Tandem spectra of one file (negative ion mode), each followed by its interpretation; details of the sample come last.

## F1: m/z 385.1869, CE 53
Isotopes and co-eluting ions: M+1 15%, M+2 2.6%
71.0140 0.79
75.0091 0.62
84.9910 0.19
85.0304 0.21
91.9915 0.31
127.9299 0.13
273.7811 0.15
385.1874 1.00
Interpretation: By mass alone: 75.0091 C2H3O3-, 71.0140 C3H3O2-. RT 121 s.

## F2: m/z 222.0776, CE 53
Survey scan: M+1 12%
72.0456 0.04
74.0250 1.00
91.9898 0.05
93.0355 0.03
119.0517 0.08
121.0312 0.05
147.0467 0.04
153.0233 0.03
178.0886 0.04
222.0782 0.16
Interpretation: [M-H]- of C11H13NO4, probably 2-[3-(4-hydroxyphenyl)propanoylamino]acetic acid, O=C(O)CNC(=O)CCc1ccc(O)cc1. Class: Carboxylic acids and derivatives. RT 127 s.
Chance of each structure for C11H13NO4 [M-H]-: 2-[3-(4-hydroxyphenyl)propanoylamino]acetic acid, O=C(O)CNC(=O)CCc1ccc(O)cc1 0.75 | not listed 0.25

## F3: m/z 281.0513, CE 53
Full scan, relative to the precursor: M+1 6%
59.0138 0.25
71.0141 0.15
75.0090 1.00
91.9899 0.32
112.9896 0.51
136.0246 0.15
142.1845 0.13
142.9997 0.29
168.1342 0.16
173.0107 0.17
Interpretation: Ion formula probably C9H13O10-. RT 127 s.

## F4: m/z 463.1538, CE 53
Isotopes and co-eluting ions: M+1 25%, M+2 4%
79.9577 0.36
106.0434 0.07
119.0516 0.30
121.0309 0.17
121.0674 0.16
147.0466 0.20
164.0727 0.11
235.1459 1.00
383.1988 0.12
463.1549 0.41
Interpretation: Formula candidates: C23H28FN2O3S2-, score 0.37. RT 143 s.

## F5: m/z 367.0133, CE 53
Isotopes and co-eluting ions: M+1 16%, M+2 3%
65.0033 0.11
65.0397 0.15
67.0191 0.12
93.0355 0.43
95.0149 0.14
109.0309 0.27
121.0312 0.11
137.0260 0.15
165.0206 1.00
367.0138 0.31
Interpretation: By mass alone: 67.0191 C4H3O-, 65.0397 C5H5-. RT 146 s.

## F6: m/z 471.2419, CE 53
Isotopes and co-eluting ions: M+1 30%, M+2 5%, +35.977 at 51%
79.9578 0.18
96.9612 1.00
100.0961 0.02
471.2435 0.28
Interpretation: [M-H]- of C24H40O7S; a weak lead is CC(CCC(=O)O)C1CCC2C3CCC4CC(OS(=O)(=O)O)CCC4(C)C3CC(O)C12C or something close to it. RT 166 s.
Chance of each structure for C24H40O7S [M-H]-: CC(CCC(=O)O)C1CCC2C3CCC4CC(OS(=O)(=O)O)CCC4(C)C3CC(O)C12C 0.26 | not listed 0.74

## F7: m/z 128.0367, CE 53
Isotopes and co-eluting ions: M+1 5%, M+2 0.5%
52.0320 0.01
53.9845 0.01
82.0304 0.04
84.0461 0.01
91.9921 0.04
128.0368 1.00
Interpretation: Precursor loses CO2 to 84.0461, CH2O2 to 82.0304. RT 172 s.

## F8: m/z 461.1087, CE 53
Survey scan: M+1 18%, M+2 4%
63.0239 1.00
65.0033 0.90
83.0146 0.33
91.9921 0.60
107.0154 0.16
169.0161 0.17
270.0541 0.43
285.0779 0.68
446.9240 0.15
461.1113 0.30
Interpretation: Ion formula probably C22H21O11-. RT 176 s.
Chance of each structure for C22H22O11 [M-H]-: COc1c(OC2OC(C(=O)O)C(O)C(O)C2O)cc2oc(C3=CCCC=C3)cc(=O)c2c1O 0.13 | not listed 0.87

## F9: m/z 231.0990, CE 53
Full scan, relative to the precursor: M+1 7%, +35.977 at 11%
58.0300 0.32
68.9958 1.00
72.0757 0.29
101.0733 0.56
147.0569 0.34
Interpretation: Ion formula probably C9H15N2O5-. This scan alone may not settle the call. Some main peaks are unassigned, so the spectrum may be mixed. RT 183 s.

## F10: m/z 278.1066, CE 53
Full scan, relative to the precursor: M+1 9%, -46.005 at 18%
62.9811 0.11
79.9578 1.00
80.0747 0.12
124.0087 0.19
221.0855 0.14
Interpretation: Ion formula probably C11H20NO5S-. This scan alone may not settle the call. RT 186 s.

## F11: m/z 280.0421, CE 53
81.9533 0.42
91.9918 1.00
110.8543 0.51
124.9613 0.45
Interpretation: Reads as inorganic or metal-containing ion. RT 303 s.

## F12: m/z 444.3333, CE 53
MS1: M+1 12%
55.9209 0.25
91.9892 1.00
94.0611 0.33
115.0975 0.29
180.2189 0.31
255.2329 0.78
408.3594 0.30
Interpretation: Ion formula probably C24H46NO6-. This scan alone may not settle the call. RT 313 s.

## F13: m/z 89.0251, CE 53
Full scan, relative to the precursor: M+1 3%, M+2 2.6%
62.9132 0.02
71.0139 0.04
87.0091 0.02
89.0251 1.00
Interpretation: Ion C3H5O3-, likely [M-H]- of C3H6O3; structure open. RT 349 s.

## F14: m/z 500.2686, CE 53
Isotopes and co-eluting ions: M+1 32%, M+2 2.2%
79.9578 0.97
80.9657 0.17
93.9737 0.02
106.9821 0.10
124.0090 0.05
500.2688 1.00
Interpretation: Likely CC(CC(=O)NCCS(=O)(=O)O)C1CCC2C3C(O)CC4CC(O)CCC4(C)C3CC(O)C12C or a close isomer (C25H43NO7S, [M-H]-). RT 362 s.
Chance of each structure for C25H43NO7S [M-H]-: CC(CC(=O)NCCS(=O)(=O)O)C1CCC2C3C(O)CC4CC(O)CCC4(C)C3CC(O)C12C 0.16 | CC(CC(=O)NCCS(=O)(=O)O)C1CCC2C3C(O)C(O)C4CC(O)CCC4(C)C3CCC12C (in silico) 0.04 | CC12CCC(O)CC1CC(O)C1C2CC(O)C2(C)C(CCCC(=O)NCCS(=O)(=O)O)CCC12 0.03 | not listed 0.77

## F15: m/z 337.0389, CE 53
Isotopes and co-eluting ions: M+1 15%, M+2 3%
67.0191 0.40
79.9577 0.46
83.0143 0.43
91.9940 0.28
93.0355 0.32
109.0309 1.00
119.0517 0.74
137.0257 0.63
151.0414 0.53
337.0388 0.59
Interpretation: Ion formula probably C15H13O7S-. This spectrum alone may not be enough to confirm it. RT 375 s.

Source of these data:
Source: Mus musculus
Acquired on: Thermo Q Exactive Orbitrap
Sample metadata: material: duodenum intestinal content; time: 4 h after injection; treatment: vehicle (saline); sample source: Intestinal content; treatment group: Vehicle; chromatography: HILIC; Merck SeQuant ZIC-HILIC (150 x 2.1 mm, 5 µm)
Data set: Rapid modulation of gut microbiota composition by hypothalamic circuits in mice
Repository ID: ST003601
